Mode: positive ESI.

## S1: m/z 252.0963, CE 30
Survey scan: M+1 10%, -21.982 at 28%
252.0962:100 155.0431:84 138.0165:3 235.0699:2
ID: [M+Na]+ of C9H15N3O4; probably prolylasparagine, NC(=O)CC(NC(=O)C1CCCN1)C(=O)O or a near isomer. Retention time: 8.8 min.
Peak formulas, by exact mass: m/z 155.0431 C4H8N2NaO3+; m/z 252.0962 precursor
Chance of each structure for C9H15N3O4 [M+Na]+: prolylasparagine, NC(=O)CC(NC(=O)C1CCCN1)C(=O)O 0.75; other 0.25

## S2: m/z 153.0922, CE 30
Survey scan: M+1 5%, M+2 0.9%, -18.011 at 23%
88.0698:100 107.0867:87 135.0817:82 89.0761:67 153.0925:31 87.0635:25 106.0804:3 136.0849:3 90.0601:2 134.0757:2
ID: Precursor loses H2O to 135.0817, CH2O2 to 107.0867, CH2O2 + H2O to 89.0761. Formula: undetermined. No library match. Retention time: 8.9 min.

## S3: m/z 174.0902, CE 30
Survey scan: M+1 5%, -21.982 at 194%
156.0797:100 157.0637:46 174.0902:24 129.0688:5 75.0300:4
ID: Precursor loses NH3 to 157.0637, H2O to 156.0797. Formula: undetermined. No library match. Retention time: 8.7 min.

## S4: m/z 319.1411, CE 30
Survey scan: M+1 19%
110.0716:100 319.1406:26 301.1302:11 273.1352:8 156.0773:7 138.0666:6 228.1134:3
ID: [M+H]+ of C15H18N4O4; a weak lead is histidyltyrosine, NC(Cc1cnc[nH]1)C(=O)NC(Cc1ccc(O)cc1)C(=O)O or something close to it. Likely class: Carboxylic acids and derivatives. Retention time: 8.9 min.
Peak formulas, by exact mass: m/z 110.0716 C5H8N3+; m/z 138.0666 C6H8N3O+; m/z 156.0773 C6H10N3O2+; m/z 273.1352 C14H17N4O2+; m/z 301.1302 C15H17N4O3+; m/z 319.1406 precursor
Chance of each structure for C15H18N4O4 [M+H]+: histidyltyrosine, NC(Cc1cnc[nH]1)C(=O)NC(Cc1ccc(O)cc1)C(=O)O 0.35; other 0.65

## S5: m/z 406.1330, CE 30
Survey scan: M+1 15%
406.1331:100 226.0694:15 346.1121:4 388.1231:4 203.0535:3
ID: Likely formula C14H25NO11 ([M+Na]+, ion C14H25NNaO11+). Likely class: Organooxygen compounds. Retention time: 8.8 min.
Peak formulas, by exact mass: m/z 203.0535 C6H12NaO6+; m/z 226.0694 C8H13NNaO5+; m/z 346.1121 C12H21NNaO9+; m/z 388.1231 C14H23NNaO10+; m/z 406.1331 precursor
Chance of each structure for C14H25NO11 [M+Na]+: CC(=O)NC1C(OC(C(O)CO)C(O)C(O)C=O)OC(CO)C(O)C1O 0.11; Glycan Lacto-N-biose, CC(=O)NC1C(O)OC(CO)C(O)C1OC1OC(CO)C(O)C(O)C1O 0.04; CC(=O)NC1C(OCC(O)C(O)C(O)C(O)C=O)OC(CO)C(O)C1O 0.03; other 0.82

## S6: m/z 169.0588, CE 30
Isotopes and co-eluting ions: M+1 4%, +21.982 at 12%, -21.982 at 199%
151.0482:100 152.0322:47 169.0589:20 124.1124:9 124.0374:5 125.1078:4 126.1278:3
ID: [M+Na]+ of C5H10N2O3, probably Glutamine, NC(=O)CCC(N)C(=O)O. Likely class: Carboxylic acids and derivatives. Retention time: 8.7 min.
Peak formulas, by exact mass: m/z 124.0374 C4H7NNaO2+; m/z 151.0482 C5H8N2NaO2+; m/z 152.0322 C5H7NNaO3+; m/z 169.0589 precursor
Chance of each structure for C5H10N2O3 [M+Na]+: Glutamine, NC(=O)CCC(N)C(=O)O 0.86; Isoglutamine, NC(=O)C(N)CCC(=O)O 0.03; other 0.11

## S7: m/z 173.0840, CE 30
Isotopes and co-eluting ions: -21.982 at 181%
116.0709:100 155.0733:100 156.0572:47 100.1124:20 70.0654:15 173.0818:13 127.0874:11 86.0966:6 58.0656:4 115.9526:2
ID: Precursor loses NH3 to 156.0572, H2O to 155.0733. Fragments with one fitting formula: 86.0966 C5H12N+, 70.0654 C4H8N+. Formula: undetermined. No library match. Retention time: 8.7 min.

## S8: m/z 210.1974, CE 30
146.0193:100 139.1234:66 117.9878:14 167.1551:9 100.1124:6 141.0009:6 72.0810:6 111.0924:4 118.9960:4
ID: Ion formula C12H24N3+; adduct and structure open. A better scan would help confirm this. Some main peaks are unassigned, so the spectrum may be mixed. The spectrum may be mixed. Retention time: 8.7 min.

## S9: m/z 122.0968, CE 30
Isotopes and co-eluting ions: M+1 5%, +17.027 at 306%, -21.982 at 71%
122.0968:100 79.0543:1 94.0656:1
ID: Ion formula C8H12N+; adduct and structure open. A better scan would help confirm this. Retention time: 8.9 min.
Peak formulas, by exact mass: m/z 79.0543 C6H7+; m/z 94.0656 C6H8N+; m/z 122.0968 precursor

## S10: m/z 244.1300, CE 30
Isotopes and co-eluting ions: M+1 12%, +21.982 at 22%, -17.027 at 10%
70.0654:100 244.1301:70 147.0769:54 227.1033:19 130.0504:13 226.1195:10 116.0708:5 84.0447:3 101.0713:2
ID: [M+H]+ of C10H17N3O4; probably Pro-Gln, NC(=O)CCC(NC(=O)C1CCCN1)C(=O)O or a near isomer. Likely class: Carboxylic acids and derivatives. Retention time: 8.8 min.
Peak formulas, by exact mass: m/z 70.0654 C4H8N+; m/z 116.0708 C5H10NO2+; m/z 130.0504 C5H8NO3+; m/z 147.0769 C5H11N2O3+; m/z 226.1195 C10H16N3O3+; m/z 227.1033 C10H15N2O4+; m/z 244.1301 precursor
Chance of each structure for C10H17N3O4 [M+H]+: Pro-Gln, NC(=O)CCC(NC(=O)C1CCCN1)C(=O)O 0.84; other 0.16

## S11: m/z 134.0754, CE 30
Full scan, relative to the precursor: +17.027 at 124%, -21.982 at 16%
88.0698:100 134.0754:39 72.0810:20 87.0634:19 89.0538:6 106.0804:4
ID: Precursor loses CH2O2 to 88.0698. Fragments with one fitting formula: 72.0810 C4H10N+. Formula: undetermined. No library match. Retention time: 8.7 min.

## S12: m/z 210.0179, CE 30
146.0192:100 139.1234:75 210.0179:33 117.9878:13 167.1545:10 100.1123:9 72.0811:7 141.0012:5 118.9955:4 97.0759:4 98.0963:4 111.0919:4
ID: Formula: undetermined. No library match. The spectrum may be mixed. Retention time: 8.7 min.

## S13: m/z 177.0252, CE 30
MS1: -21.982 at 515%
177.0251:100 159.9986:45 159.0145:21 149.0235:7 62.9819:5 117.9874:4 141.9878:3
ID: Precursor loses NH3 to 159.9986, H2O to 159.0145. Formula: undetermined. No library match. Retention time: 8.9 min.

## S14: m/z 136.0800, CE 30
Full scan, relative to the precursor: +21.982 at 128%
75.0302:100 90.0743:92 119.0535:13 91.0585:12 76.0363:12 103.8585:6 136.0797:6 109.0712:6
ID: Precursor loses NH3 to 119.0535, CH3NO to 91.0585, CH2O2 to 90.0743. Formula: undetermined. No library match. Retention time: 8.9 min.

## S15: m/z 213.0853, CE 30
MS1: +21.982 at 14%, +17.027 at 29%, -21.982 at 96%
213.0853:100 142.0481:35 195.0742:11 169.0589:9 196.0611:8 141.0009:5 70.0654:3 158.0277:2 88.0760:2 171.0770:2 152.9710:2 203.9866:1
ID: Precursor loses H2O to 195.0742. Fragments with one fitting formula: 171.0770 C7H11N2O3+, 88.0760 C4H10NO+, 70.0654 C4H8N+. Formula: undetermined. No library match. Retention time: 8.8 min.

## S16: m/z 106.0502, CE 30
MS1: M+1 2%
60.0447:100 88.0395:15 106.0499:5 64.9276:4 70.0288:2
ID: [M+H]+ of C3H7NO3, probably SERINE, NC(CO)C(=O)O. Likely class: Carboxylic acids and derivatives. Retention time: 8.8 min.
Peak formulas, by exact mass: m/z 60.0447 C2H6NO+; m/z 88.0395 C3H6NO2+; m/z 106.0499 precursor
Chance of each structure for C3H7NO3 [M+H]+: SERINE, NC(CO)C(=O)O 0.82; other 0.18

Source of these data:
Source: Homo sapiens
Instrument: Thermo Q Exactive Plus Orbitrap
Sample metadata: material: jejunum lumen supernatant; time: time point 20; method: HILIC, positive mode; factor: Time point 20
Dataset: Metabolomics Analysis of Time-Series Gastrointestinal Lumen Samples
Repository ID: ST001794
